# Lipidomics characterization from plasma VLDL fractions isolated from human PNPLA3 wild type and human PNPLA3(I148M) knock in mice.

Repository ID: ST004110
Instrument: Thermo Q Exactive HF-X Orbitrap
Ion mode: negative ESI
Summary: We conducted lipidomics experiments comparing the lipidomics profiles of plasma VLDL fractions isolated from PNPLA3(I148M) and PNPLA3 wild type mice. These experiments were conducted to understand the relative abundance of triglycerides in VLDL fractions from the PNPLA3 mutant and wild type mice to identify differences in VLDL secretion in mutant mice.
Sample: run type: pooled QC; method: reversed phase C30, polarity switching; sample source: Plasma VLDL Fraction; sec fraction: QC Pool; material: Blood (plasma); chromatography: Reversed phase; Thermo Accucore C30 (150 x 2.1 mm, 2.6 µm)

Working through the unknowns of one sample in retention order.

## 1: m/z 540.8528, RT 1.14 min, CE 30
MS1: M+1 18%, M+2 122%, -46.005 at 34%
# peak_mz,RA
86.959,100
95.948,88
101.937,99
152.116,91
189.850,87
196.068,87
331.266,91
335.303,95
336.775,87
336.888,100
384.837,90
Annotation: Likely inorganic or metal-containing ion.

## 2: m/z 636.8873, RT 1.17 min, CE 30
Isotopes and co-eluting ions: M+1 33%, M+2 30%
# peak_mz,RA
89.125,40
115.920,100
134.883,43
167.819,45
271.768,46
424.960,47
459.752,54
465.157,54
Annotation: Likely inorganic or metal-containing ion.

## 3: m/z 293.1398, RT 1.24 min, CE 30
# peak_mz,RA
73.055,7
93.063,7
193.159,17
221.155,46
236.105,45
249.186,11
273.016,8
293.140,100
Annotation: Tentative composition C16H21O5-. The spectrum may be mixed.
Fragment ions: 293.140 = C16H21O5- precursor; 236.105 = C13H16O4-•; 221.155 = C14H21O2- (loss of C2O3); 193.159 = C13H21O- (loss of C3O4)

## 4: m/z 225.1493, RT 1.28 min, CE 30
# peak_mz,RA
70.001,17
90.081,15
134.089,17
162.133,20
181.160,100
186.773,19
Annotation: Neutral losses: CO2 to 181.160. Tentative formulas, best first: C13H21O3-, score 0.14. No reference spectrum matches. The spectrum may be mixed.

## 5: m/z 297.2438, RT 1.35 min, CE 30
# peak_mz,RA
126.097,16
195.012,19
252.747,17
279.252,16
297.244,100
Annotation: Tentative composition C18H33O3-. The spectrum may be mixed.

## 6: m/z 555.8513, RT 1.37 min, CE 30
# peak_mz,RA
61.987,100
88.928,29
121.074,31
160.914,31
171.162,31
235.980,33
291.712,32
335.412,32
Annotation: Likely inorganic or metal-containing ion.

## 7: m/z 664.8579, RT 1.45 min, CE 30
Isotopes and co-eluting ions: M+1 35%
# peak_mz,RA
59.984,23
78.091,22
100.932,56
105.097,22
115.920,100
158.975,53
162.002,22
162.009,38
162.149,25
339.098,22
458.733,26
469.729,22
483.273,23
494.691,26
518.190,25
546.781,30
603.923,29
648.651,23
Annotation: Likely inorganic or metal-containing ion.

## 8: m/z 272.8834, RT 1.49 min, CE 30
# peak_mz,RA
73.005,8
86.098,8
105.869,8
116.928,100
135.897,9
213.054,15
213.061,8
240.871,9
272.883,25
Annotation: Likely inorganic or metal-containing ion.

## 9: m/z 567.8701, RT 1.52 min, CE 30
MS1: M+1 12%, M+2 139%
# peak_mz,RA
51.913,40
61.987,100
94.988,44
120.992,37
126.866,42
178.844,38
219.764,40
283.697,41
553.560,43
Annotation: Likely inorganic or metal-containing ion.

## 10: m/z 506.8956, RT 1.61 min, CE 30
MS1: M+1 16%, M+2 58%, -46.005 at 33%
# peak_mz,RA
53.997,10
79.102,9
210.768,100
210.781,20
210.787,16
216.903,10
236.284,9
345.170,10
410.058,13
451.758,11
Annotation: Likely inorganic or metal-containing ion.

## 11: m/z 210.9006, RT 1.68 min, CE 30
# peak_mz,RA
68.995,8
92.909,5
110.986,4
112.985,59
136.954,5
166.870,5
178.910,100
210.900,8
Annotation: Likely inorganic or metal-containing ion. The spectrum may be mixed.

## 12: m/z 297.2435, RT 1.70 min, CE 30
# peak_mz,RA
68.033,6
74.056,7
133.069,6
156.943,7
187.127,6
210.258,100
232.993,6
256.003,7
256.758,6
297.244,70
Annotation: Tentative composition C18H33O3-. A better scan would help confirm this. The spectrum may be mixed.

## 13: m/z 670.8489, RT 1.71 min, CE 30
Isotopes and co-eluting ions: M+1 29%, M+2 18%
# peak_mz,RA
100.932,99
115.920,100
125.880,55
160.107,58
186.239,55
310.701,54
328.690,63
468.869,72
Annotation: Likely inorganic or metal-containing ion.

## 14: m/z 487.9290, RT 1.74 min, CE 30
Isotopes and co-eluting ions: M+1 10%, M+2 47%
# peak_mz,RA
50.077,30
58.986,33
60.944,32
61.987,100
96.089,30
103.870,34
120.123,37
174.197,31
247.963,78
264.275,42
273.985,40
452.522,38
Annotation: Likely inorganic or metal-containing ion.

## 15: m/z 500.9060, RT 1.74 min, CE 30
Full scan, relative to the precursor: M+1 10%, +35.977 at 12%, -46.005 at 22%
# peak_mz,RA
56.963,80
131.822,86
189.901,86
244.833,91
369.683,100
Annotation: Likely inorganic or metal-containing ion.

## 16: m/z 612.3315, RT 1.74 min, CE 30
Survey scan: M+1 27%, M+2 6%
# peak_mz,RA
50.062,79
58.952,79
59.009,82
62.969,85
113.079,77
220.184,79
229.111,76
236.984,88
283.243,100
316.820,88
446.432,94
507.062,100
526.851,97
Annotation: Tentative composition C31H51NO9P-. A better scan would help confirm this. Much of the strong signal is not assigned to this ion.

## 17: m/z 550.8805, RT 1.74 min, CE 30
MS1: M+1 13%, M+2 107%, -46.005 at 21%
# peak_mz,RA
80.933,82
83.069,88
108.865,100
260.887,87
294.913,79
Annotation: Likely inorganic or metal-containing ion.

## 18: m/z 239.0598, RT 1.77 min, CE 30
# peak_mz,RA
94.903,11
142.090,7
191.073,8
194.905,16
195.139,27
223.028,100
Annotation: Tentative formulas, best first: C8H15O6S-, score 0.14. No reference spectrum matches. The spectrum may be mixed.

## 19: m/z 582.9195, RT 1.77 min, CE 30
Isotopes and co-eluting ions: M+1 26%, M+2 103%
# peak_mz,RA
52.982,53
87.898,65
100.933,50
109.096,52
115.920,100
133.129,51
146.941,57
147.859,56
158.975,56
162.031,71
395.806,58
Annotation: Likely inorganic or metal-containing ion.

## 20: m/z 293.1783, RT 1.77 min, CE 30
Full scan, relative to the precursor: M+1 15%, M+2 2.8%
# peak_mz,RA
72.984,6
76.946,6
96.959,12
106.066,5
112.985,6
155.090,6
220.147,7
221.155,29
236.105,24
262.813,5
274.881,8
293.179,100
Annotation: [M-H]- of C14H30O4S; probably Myristyl sulfate, CCCCCCCCCCCCCCOS(=O)(=O)O or a near isomer.

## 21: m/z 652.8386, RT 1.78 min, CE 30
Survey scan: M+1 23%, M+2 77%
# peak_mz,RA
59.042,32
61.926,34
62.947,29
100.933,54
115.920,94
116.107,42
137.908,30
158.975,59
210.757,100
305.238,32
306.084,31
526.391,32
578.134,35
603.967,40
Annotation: Likely inorganic or metal-containing ion.

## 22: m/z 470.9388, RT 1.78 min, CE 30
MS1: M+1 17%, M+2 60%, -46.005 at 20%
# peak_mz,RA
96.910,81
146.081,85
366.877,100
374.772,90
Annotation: Likely inorganic or metal-containing ion.

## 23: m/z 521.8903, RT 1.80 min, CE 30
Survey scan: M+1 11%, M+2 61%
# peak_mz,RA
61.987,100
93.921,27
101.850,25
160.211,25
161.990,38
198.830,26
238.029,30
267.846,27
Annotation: Likely inorganic or metal-containing ion.

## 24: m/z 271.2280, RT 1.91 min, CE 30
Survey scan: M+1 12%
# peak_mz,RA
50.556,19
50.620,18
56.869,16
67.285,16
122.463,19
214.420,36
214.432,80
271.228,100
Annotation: Tentative composition C16H31O3-. A better scan would help confirm this. Much of the strong signal is not assigned to this ion.

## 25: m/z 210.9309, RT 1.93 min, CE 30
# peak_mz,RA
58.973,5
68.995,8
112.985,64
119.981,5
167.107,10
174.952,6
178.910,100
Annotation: Likely inorganic or metal-containing ion. The spectrum may be mixed.
